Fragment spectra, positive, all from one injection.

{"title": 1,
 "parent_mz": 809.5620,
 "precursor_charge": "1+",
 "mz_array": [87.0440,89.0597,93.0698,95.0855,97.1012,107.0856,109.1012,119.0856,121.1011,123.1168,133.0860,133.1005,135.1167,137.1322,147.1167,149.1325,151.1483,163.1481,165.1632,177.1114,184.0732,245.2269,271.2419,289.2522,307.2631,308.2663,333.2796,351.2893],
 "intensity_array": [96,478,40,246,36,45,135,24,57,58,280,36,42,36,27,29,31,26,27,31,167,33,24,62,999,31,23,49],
 "assignment": ["C4H7O2+","C4H9O2+","C7H9+","C7H11+","","C8H11+","C8H13+","","C9H13+","C9H15+","C6H13O3+","","C10H15+","","","","","","","","C9H12O4+•","","","C20H33O+","C20H35O2+","","","C22H39O3+"]}
Call: Tentative composition C42H81O14+. Another ion of the same compound would help confirm this. (p = 0.51). RT = 425 s Collision energy 30.

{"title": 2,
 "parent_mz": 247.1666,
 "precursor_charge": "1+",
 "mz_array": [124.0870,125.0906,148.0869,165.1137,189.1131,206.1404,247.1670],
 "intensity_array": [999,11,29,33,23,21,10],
 "assignment": ["C6H10N3+","","","","","","C12H19N6+ (precursor)"]}
Call: Tentative composition C12H19N6+. (p = 0.74). RT = 429 s Collision energy 30.

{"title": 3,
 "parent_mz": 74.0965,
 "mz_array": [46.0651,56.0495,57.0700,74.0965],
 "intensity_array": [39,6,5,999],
 "assignment": ["C2H8N+ loss of C2H4","","C4H9+ loss of NH3","C4H12N+ (precursor)"]}
Call: The ion is C4H12N+. Likely class: Organonitrogen compounds. (p = 1.00) The spectrum may be mixed. RT = 423 s Collision energy 30.

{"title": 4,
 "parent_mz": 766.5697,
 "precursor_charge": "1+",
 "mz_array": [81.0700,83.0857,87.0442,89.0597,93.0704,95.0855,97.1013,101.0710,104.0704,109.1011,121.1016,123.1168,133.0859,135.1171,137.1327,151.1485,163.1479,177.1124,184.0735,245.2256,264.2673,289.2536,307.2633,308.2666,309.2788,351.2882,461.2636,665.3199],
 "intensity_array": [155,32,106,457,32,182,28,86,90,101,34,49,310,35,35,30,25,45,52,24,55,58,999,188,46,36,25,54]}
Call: Small ions: 133.0859 C6H13O3+, 109.1011 C8H13+, 104.0704 C4H10NO2+, 101.0710 C4H9N2O+, 95.0855 C7H11+, 89.0597 C4H9O2+, 87.0442 C4H7O2+, 81.0700 C6H9+. Often a marker: 133.0859 (polyethylene glycol unit), 89.0597 (polyethylene glycol unit); isomers are possible. No confident formula. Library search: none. RT = 429 s Collision energy 30.

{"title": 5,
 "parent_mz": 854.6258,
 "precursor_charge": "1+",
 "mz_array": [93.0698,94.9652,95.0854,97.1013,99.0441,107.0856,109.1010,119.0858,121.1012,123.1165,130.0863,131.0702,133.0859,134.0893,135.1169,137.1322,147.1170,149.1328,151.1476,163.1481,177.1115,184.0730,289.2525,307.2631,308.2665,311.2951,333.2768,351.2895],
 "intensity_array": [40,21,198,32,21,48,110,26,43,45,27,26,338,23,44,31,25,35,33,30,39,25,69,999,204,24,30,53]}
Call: Small ions: 133.0859 C6H13O3+, 109.1010 C8H13+, 95.0854 C7H11+. Often a marker: 133.0859 (polyethylene glycol unit); isomers are possible. No confident formula. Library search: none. RT = 425 s Collision energy 30.

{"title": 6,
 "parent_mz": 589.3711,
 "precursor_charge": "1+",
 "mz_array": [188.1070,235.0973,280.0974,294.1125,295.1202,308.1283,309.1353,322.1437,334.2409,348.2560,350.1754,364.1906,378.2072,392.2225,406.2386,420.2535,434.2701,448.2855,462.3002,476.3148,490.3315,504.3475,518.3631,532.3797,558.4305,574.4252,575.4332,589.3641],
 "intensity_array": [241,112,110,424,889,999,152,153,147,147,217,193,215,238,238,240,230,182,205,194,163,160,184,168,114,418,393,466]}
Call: Tentative composition C32H54NaO8+. Another ion of the same compound would help confirm this. RT = 428 s Collision energy 30.

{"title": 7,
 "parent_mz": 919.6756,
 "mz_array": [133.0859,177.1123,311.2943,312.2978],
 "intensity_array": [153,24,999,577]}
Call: Tentatively CCCCCCCCCCCCCCCCCC(=O)OCCOCCOCCOCCOCCOCCOCCOCCOCCOCCOCCOCCOCCOCCO or a related isomer (C46H92O16, [M+NH4]+). The selected precursor is its M+1 isotope peak. (p = 0.65) The spectrum may be mixed. RT = 425 s Collision energy 30.

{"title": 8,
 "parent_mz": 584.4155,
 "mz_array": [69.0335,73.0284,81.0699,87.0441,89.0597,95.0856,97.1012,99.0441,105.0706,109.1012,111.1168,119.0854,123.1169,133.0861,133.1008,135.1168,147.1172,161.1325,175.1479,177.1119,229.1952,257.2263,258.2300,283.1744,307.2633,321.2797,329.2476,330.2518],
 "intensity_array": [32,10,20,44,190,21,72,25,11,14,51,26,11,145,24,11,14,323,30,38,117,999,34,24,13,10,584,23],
 "assignment": ["","","","C4H7O2+","","","C7H13+","","","","C8H15+","","","","","","","C12H17+","","","C17H25+","C19H29+","","","","","",""]}
Call: C32H58NO8+; most likely C32H54O8 as [M+NH4]+. No structure assigned. (p = 0.78). RT = 427 s Collision energy 30.

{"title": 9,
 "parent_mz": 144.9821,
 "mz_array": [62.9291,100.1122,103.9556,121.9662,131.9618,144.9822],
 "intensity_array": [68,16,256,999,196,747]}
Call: Likely inorganic or metal-containing ion. (p = 0.80). RT = 426 s Collision energy 30.

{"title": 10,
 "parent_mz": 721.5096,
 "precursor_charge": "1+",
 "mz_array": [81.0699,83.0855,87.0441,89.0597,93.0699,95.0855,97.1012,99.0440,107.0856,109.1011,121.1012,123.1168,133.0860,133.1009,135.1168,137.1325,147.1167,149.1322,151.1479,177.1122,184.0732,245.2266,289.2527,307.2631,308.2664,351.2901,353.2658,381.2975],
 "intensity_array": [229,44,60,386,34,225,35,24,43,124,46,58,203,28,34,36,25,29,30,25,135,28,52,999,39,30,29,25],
 "assignment": ["C6H9+","C6H11+","C4H7O2+","C4H9O2+","","C7H11+","","","C8H11+","C8H13+","C9H13+","C9H15+","C6H13O3+","","","","","","","","C9H12O4+•","","C20H33O+","C20H35O2+","","","",""]}
Call: Likely CCCCCC=CCC=CCCCCCCCC(=O)OCCOCCOCCOCCOCCOCCOCCOCCOCCOCCO or a close isomer (C38H72O12, [M+H]+). (p = 0.74). RT = 428 s Collision energy 30.
Chance of each structure for C38H72O12 [M+H]+: CCCCCC=CCC=CCCCCCCCC(=O)OCCOCCOCCOCCOCCOCCOCCOCCOCCOCCO 74%; other 26%

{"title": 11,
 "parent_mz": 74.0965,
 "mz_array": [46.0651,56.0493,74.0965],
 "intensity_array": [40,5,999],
 "assignment": ["C2H8N+ loss of C2H4","","C4H12N+ (precursor)"]}
Call: The ion is C4H12N+. Likely class: Organonitrogen compounds. (p = 1.00) The spectrum may be mixed. RT = 428 s Collision energy 30.

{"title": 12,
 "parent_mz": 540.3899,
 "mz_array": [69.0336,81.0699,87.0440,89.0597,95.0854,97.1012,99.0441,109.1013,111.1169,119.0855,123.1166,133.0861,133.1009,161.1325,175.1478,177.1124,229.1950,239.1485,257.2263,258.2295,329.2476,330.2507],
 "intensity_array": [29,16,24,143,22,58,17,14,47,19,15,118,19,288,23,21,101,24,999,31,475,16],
 "assignment": ["","","","","","C7H13+","","","C8H15+","","","","","C12H17+","","","C17H25+","","C19H29+","","",""]}
Call: Likely CC(C)C1=CC2=CCC3C(C)(C(=O)OCCOCCOCCOCCOCCO)CCCC3(C)C2CC1 (C30H50O7, [M+NH4]+). (p = 0.70). RT = 427 s Collision energy 30.
Chance of each structure for C30H50O7 [M+NH4]+: CC(C)C1=CC2=CCC3C(C)(C(=O)OCCOCCOCCOCCOCCO)CCCC3(C)C2CC1 70%; other 30%

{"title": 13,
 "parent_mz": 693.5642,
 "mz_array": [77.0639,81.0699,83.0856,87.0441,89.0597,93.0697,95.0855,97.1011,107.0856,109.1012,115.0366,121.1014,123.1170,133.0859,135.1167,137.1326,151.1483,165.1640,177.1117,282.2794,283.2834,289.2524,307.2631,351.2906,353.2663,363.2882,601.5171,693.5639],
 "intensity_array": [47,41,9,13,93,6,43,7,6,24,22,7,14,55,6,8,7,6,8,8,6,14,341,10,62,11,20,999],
 "assignment": ["","C6H9+","","","","","C7H11+","","","C8H13+","C3H8NaO3+","","C9H15+","","","","","","","","","C20H33O+","C20H35O2+","","C19H38NaO4+","","C37H70NaO4+ loss of C3H8O3","C40H78NaO7+ (precursor)"]}
Call: Tentative composition C40H78NaO7+. (p = 0.82). RT = 428 s Collision energy 30.

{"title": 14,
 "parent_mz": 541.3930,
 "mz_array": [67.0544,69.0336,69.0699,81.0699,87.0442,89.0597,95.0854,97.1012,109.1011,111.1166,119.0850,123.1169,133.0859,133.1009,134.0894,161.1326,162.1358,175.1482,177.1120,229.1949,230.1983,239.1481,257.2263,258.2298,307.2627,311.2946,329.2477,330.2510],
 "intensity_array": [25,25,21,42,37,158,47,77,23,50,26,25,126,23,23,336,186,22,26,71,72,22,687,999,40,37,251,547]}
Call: The ion is C30H54NO7+. The selected precursor is its M+1 isotope peak. RT = 429 s Collision energy 30.

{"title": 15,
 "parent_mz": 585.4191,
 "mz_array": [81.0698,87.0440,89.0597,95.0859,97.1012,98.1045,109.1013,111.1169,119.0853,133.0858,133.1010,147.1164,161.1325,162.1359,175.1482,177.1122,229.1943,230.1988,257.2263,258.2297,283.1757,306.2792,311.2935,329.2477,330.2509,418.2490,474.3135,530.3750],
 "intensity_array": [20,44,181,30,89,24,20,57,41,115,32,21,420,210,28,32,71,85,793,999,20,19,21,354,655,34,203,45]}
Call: Tentative composition C32H58NO8+. The selected precursor is its M+1 isotope peak. RT = 428 s Collision energy 30.

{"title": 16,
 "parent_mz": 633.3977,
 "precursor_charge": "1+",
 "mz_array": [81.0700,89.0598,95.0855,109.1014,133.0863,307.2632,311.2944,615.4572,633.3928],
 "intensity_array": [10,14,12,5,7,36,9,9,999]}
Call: Small ions: 133.0863 C6H13O3+, 109.1014 C8H13+, 95.0855 C7H11+, 89.0598 C4H9O2+, 81.0700 C6H9+. Often a marker: 133.0863 (polyethylene glycol unit), 89.0598 (polyethylene glycol unit); isomers are possible. Formula candidates: C34H58NaO9+ 0.41. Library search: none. RT = 426 s Collision energy 30.

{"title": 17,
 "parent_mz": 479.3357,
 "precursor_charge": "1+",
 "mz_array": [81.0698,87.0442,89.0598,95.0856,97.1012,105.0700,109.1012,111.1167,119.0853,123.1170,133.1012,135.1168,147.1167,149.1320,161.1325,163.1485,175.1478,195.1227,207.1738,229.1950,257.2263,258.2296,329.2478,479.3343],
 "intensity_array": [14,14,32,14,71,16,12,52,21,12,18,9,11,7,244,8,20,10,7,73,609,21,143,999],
 "assignment": ["","","","","C7H13+","","","C8H15+","","","","","","","C12H17+","","","","","C17H25+","C19H29+","","C22H33O2+","C28H47O6+ (precursor)"]}
Call: Tentative composition C28H47O6+. Another ion of the same compound would help confirm this. (p = 0.61). RT = 429 s Collision energy 30.

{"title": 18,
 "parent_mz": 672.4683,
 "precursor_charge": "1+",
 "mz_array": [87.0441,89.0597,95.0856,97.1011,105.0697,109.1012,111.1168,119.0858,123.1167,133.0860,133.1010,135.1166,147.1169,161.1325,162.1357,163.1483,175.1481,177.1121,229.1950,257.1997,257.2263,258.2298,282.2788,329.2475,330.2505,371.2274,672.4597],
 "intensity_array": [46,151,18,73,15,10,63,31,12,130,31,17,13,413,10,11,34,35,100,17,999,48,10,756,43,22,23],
 "assignment": ["C4H7O2+","","","C7H13+","","","C8H15+","","","","","","","C12H17+","","","","","C17H25+","","C19H29+","","","C22H33O2+","","",""]}
Call: C36H66NO10+; most likely C36H62O10 as [M+NH4]+. No structure assigned. (p = 0.89). RT = 425 s Collision energy 30.

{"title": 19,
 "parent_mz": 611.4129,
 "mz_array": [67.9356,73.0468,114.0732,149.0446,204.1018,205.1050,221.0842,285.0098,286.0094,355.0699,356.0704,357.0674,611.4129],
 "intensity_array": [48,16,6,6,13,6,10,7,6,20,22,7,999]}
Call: The ion is C32H60NaO9+. Another ion of the same compound would help confirm this. RT = 431 s Collision energy 30.

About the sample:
Organism: Lacticaseibacillus casei
Instrument: Thermo Orbitrap Exploris 120
This injection: material: bacterial cells; dose: 1.5 mM; time: 2 hours; method: positive ion mode, reversed phase; genotype: wild type; medium: MRS; treatment: hydrogen peroxide oxidative stress
Study: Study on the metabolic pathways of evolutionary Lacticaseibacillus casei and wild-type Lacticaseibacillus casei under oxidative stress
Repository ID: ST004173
